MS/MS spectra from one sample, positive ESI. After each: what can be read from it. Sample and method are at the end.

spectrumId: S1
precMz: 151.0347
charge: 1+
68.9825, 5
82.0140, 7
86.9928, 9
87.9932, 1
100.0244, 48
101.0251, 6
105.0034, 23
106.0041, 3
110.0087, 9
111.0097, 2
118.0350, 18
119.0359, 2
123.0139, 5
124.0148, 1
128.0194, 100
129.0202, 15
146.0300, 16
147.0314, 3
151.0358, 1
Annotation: Probably not a sample metabolite as such: magnesium adduct ion, MgC5H7N2O2+. Observed at 14 s.

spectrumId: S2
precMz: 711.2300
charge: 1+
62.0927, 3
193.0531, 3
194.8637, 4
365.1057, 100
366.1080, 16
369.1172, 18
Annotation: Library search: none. Formula candidates: C37H43O10S2+, score 0.09. Observed at 40 s.

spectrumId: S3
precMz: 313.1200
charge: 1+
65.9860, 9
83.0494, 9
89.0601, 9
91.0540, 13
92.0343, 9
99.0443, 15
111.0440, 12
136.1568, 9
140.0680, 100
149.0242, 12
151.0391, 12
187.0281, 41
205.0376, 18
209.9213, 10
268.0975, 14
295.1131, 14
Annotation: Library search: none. No formula scored well. Neutral losses: CH3NO to 268.0975. By mass alone: 99.0443 C5H7O2+, 91.0540 C7H7+, 89.0601 C4H9O2+, 83.0494 C5H7O+. Observed at 42 s.

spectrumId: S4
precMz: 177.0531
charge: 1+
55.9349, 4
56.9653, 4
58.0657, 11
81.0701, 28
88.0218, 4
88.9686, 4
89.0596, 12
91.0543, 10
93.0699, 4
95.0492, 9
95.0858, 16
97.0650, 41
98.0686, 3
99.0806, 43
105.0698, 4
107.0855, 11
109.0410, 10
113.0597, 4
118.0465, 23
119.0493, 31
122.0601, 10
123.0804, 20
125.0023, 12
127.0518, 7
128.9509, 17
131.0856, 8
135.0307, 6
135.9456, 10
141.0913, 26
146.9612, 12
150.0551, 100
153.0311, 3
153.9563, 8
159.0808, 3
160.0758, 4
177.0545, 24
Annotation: Probably not a sample metabolite as such: calcium adduct ion, CaC4H13N2O3+. Observed at 53 s.

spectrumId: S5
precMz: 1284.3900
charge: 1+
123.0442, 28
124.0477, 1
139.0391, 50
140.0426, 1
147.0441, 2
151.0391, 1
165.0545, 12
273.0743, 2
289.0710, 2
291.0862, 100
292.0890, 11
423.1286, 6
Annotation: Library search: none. No formula scored well. By mass alone: 139.0391 C7H7O3+, 123.0442 C7H7O2+. Observed at 77 s.

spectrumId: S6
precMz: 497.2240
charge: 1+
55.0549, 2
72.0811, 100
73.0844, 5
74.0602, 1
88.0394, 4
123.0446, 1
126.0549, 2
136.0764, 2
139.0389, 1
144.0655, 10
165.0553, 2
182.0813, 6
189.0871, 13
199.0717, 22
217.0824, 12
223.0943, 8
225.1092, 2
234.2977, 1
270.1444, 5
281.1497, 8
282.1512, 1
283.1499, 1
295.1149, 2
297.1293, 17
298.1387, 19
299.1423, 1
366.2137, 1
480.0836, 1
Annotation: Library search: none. No formula scored well. By mass alone: 144.0655 C6H10NO3+, 72.0811 C4H10N+. Observed at 82 s.

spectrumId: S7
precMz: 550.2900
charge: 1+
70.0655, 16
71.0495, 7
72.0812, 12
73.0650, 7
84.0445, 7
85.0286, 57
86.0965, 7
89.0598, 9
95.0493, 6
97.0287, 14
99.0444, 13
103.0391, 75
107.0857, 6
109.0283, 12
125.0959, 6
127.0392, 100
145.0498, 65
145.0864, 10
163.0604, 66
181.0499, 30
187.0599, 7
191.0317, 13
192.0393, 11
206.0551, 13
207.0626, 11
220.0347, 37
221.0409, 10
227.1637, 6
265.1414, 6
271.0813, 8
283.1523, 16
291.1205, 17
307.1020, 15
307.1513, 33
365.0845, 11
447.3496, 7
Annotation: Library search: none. No formula scored well. By mass alone: 145.0864 C7H13O3+, 127.0392 C6H7O3+, 107.0857 C8H11+, 103.0391 C4H7O3+, 99.0444 C5H7O2+, 97.0287 C5H5O2+, 95.0493 C6H7O+, 89.0598 C4H9O2+, 86.0965 C5H12N+, 85.0286 C4H5O2+, 84.0445 C4H6NO+, 73.0650 C4H9O+, 72.0812 C4H10N+, 71.0495 C4H7O+, 70.0655 C4H8N+. Often a marker: 70.0655 (proline immonium); isomers are possible. Observed at 139 s.

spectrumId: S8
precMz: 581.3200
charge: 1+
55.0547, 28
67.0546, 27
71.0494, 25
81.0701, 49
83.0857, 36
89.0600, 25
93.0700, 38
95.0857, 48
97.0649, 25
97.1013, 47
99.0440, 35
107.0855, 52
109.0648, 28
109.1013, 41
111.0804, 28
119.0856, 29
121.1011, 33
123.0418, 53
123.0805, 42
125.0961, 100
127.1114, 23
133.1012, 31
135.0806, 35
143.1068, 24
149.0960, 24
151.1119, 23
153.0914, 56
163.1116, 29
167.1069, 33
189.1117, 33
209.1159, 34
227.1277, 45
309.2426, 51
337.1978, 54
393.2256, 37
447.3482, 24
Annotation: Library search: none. No formula scored well. By mass alone: 151.1119 C10H15O+, 143.1068 C8H15O2+, 133.1012 C10H13+, 119.0856 C9H11+, 109.1013 C8H13+, 107.0855 C8H11+, 97.1013 C7H13+, 97.0649 C6H9O+, 95.0857 C7H11+, 93.0700 C7H9+, 89.0600 C4H9O2+, 83.0857 C6H11+, 81.0701 C6H9+, 71.0494 C4H7O+, 67.0546 C5H7+, 55.0547 C4H7+. Often a marker: 89.0600 (polyethylene glycol unit); isomers are possible. Observed at 222 s.

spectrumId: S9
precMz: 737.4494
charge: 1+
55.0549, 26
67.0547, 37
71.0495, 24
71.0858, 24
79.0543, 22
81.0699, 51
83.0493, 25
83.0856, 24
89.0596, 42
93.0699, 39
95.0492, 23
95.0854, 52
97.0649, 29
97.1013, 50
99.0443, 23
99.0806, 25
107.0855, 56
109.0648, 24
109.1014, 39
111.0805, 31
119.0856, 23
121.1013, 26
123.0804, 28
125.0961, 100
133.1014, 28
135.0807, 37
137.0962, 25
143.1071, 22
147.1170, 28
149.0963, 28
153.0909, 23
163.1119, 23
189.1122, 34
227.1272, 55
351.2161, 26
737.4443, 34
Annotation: Ion formula probably C40H65O12+. Observed at 239 s.
Peak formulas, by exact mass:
- m/z 55.0549 C4H7+
- m/z 67.0547 C5H7+
- m/z 71.0495 C4H7O+
- m/z 71.0858 C5H11+
- m/z 79.0543 C6H7+
- m/z 81.0699 C6H9+
- m/z 83.0493 C5H7O+
- m/z 83.0856 C6H11+
- m/z 89.0596 C4H9O2+
- m/z 93.0699 C7H9+
- m/z 95.0492 C6H7O+
- m/z 95.0854 C7H11+
- m/z 97.0649 C6H9O+
- m/z 97.1013 C7H13+
- m/z 99.0443 C5H7O2+
- m/z 99.0806 C6H11O+
- m/z 107.0855 C8H11+
- m/z 109.0648 C7H9O+
- m/z 109.1014 C8H13+
- m/z 111.0805 C7H11O+
- m/z 119.0856 C9H11+
- m/z 133.1014 C10H13+
- m/z 137.0962 C9H13O+
- m/z 143.1071 C8H15O2+
- m/z 147.1170 C11H15+
- m/z 149.0963 C10H13O+
- m/z 153.0909 C9H13O2+
- m/z 163.1119 C11H15O+
- m/z 189.1122 C9H17O4+
- m/z 227.1272 C12H19O4+
- m/z 351.2161 C20H31O5+
- m/z 737.4443 C40H65O12+ (precursor)

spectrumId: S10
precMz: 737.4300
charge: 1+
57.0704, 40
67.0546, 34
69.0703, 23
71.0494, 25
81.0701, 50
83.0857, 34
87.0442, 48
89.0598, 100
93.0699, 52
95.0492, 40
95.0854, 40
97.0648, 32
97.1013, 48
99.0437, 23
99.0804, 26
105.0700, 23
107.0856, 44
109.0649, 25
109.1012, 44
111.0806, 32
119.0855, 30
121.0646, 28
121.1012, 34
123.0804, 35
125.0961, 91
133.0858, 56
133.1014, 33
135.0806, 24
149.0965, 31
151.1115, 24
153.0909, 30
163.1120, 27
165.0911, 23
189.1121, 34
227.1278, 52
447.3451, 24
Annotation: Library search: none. Formula candidates: C36H65O15+, score 0.23. By mass alone: 163.1120 C11H15O+, 149.0965 C10H13O+, 133.1014 C10H13+, 119.0855 C9H11+, 111.0806 C7H11O+, 109.1012 C8H13+, 107.0856 C8H11+, 105.0700 C8H9+, 97.1013 C7H13+, 95.0854 C7H11+, 93.0699 C7H9+, 89.0598 C4H9O2+, 87.0442 C4H7O2+, 83.0857 C6H11+, 81.0701 C6H9+, 71.0494 C4H7O+, 69.0703 C5H9+, 67.0546 C5H7+, 57.0704 C4H9+. Often a marker: 89.0598 (polyethylene glycol unit); isomers are possible. Observed at 243 s.

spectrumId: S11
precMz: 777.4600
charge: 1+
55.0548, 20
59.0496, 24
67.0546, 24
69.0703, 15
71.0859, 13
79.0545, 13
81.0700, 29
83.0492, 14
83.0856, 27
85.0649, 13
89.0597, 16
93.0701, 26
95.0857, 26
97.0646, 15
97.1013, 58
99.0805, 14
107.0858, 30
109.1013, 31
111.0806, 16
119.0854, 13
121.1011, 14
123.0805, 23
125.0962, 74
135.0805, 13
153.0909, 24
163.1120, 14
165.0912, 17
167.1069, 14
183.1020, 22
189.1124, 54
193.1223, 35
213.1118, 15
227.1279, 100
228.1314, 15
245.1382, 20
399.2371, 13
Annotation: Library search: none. No formula scored well. By mass alone: 163.1120 C11H15O+, 119.0854 C9H11+, 111.0806 C7H11O+, 109.1013 C8H13+, 107.0858 C8H11+, 97.1013 C7H13+, 95.0857 C7H11+, 93.0701 C7H9+, 89.0597 C4H9O2+, 85.0649 C5H9O+, 83.0856 C6H11+, 83.0492 C5H7O+, 81.0700 C6H9+, 79.0545 C6H7+, 71.0859 C5H11+, 69.0703 C5H9+, 67.0546 C5H7+, 59.0496 C3H7O+, 55.0548 C4H7+. Often a marker: 89.0597 (polyethylene glycol unit); isomers are possible. Observed at 243 s.

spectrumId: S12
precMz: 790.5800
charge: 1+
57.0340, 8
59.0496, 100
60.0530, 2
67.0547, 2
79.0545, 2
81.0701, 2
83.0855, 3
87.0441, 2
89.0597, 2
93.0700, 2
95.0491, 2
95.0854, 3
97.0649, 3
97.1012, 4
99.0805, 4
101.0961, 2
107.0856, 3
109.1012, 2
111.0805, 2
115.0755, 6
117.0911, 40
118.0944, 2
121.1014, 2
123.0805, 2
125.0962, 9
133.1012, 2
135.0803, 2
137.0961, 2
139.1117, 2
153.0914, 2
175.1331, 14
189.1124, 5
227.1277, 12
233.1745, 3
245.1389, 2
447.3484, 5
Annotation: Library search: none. No formula scored well. By mass alone: 115.0755 C6H11O2+, 59.0496 C3H7O+, 57.0340 C3H5O+. Observed at 245 s.

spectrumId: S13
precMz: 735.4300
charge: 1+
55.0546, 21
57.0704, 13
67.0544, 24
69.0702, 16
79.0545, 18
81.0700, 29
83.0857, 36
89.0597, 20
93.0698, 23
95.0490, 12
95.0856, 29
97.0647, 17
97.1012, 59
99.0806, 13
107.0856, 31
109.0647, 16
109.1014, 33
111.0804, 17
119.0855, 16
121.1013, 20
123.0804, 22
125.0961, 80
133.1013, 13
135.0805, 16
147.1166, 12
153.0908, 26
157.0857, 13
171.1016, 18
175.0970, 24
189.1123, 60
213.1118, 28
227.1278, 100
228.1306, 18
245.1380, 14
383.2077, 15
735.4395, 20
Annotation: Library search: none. Formula candidates: C40H63O12+, score 0.55. The first would be C40H62O12 as [M+H]+. Under C40H63O12+: assigned ions: 383.2077 C20H31O7+, 245.1380 C12H21O5+, 227.1278 C12H19O4+, 213.1118 C11H17O4+, 189.1123 C9H17O4+, 175.0970 C8H15O4+, 171.1016 C9H15O3+, 157.0857 C8H13O3+, 153.0908 C9H13O2+, 147.1166 C11H15+, 133.1013 C10H13+, 119.0855 C9H11+, 111.0804 C7H11O+, 109.1014 C8H13+, 109.0647 C7H9O+, 107.0856 C8H11+, 99.0806 C6H11O+, 97.1012 C7H13+, 97.0647 C6H9O+, 95.0856 C7H11+, 95.0490 C6H7O+, 93.0698 C7H9+, 89.0597 C4H9O2+, 83.0857 C6H11+, 81.0700 C6H9+, 79.0545 C6H7+, 69.0702 C5H9+, 67.0544 C5H7+, 57.0704 C4H9+, 55.0546 C4H7+. Observed at 246 s.

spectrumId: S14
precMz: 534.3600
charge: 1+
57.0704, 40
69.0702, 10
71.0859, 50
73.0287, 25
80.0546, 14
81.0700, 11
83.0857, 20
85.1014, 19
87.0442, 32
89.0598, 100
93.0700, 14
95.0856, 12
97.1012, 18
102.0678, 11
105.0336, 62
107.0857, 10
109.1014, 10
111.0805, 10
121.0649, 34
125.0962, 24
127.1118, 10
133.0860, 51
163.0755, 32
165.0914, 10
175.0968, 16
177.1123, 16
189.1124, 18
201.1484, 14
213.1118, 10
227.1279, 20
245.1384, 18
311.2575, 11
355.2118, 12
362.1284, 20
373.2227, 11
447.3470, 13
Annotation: Ion formula probably C27H52NO9+. Observed at 253 s.
Peak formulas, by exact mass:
- m/z 57.0704 C4H9+
- m/z 69.0702 C5H9+
- m/z 71.0859 C5H11+
- m/z 73.0287 C3H5O2+
- m/z 81.0700 C6H9+
- m/z 83.0857 C6H11+
- m/z 85.1014 C6H13+
- m/z 87.0442 C4H7O2+
- m/z 89.0598 C4H9O2+
- m/z 93.0700 C7H9+
- m/z 95.0856 C7H11+
- m/z 97.1012 C7H13+
- m/z 105.0336 C7H5O+
- m/z 107.0857 C8H11+
- m/z 109.1014 C8H13+
- m/z 111.0805 C7H11O+
- m/z 121.0649 C8H9O+
- m/z 127.1118 C8H15O+
- m/z 133.0860 C6H13O3+
- m/z 163.0755 C10H11O2+
- m/z 165.0914 C10H13O2+
- m/z 175.0968 C8H15O4+
- m/z 177.1123 C8H17O4+
- m/z 189.1124 C9H17O4+
- m/z 201.1484 C11H21O3+
- m/z 213.1118 C11H17O4+
- m/z 227.1279 C12H19O4+
- m/z 245.1384 C12H21O5+
- m/z 311.2575 C19H35O3+
- m/z 373.2227 C19H33O7+ loss of C8H19NO2

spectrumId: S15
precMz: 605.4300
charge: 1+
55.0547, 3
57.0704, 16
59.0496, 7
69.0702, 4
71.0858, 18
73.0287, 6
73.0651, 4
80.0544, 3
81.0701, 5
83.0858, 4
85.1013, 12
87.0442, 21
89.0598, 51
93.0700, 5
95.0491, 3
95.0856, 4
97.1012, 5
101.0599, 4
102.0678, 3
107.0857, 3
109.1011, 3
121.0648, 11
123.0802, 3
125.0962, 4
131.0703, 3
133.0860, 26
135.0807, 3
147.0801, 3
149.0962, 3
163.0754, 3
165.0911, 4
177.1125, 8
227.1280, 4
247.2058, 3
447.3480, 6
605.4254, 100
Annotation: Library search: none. No formula scored well. By mass alone: 109.1011 C8H13+, 107.0857 C8H11+, 101.0599 C5H9O2+, 97.1012 C7H13+, 95.0856 C7H11+, 93.0700 C7H9+, 89.0598 C4H9O2+, 87.0442 C4H7O2+, 85.1013 C6H13+, 83.0858 C6H11+, 81.0701 C6H9+, 73.0651 C4H9O+, 73.0287 C3H5O2+, 71.0858 C5H11+, 69.0702 C5H9+, 59.0496 C3H7O+, 57.0704 C4H9+, 55.0547 C4H7+. Often a marker: 89.0598 (polyethylene glycol unit); isomers are possible. Observed at 262 s.

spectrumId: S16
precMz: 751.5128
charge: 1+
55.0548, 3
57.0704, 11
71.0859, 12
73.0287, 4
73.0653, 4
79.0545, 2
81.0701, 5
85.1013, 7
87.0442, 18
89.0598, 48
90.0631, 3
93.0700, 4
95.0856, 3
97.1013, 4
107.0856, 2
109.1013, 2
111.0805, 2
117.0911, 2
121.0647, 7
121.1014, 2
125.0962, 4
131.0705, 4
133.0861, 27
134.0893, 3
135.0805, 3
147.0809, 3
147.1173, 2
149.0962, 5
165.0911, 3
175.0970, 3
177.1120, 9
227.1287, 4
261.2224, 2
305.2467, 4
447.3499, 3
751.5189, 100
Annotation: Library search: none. Formula candidates: C39H76O11P+, score 0.26. By mass alone: 133.0861 C6H13O3+, 131.0705 C6H11O3+, 97.1013 C7H13+, 95.0856 C7H11+, 93.0700 C7H9+, 89.0598 C4H9O2+, 87.0442 C4H7O2+, 85.1013 C6H13+, 81.0701 C6H9+, 73.0653 C4H9O+, 73.0287 C3H5O2+, 71.0859 C5H11+, 57.0704 C4H9+, 55.0548 C4H7+. Often a marker: 133.0861 (polyethylene glycol unit), 89.0598 (polyethylene glycol unit); isomers are possible. Observed at 268 s.

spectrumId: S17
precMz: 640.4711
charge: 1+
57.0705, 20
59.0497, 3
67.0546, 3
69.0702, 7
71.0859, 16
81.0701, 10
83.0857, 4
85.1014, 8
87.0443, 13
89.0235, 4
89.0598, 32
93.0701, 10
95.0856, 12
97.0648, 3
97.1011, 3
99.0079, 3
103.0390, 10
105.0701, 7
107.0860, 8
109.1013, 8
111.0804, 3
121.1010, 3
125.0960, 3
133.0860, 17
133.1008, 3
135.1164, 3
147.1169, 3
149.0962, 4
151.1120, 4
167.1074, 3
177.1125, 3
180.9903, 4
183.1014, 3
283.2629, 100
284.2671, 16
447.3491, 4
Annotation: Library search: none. No formula scored well. By mass alone: 109.1013 C8H13+, 107.0860 C8H11+, 105.0701 C8H9+, 103.0390 C4H7O3+, 95.0856 C7H11+, 93.0701 C7H9+, 89.0598 C4H9O2+, 87.0443 C4H7O2+, 85.1014 C6H13+, 81.0701 C6H9+, 71.0859 C5H11+, 69.0702 C5H9+, 57.0705 C4H9+. Often a marker: 89.0598 (polyethylene glycol unit); isomers are possible. Observed at 308 s.

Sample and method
Species: Homo sapiens
Acquired on: Q Exactive
Extract: ethanol-water (9:1)
Material: colostrum
Method: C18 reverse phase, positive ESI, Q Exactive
Time: day 7
MassIVE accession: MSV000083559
